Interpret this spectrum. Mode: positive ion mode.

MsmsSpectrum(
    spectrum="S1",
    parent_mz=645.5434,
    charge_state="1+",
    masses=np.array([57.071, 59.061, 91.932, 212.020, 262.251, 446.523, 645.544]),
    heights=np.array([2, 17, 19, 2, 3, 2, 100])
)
Tentative composition C39H74NaO5+. A better scan would help confirm this. RT = 14.4 min

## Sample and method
Source: Homo sapiens
Mass spectrometer: Q-Exactive
Preparation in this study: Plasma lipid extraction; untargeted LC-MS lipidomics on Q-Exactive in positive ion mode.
Clinical group: early-stage lung cancer
Method: positive mode LC-MS, Q-Exactive
Material: plasma
Dataset: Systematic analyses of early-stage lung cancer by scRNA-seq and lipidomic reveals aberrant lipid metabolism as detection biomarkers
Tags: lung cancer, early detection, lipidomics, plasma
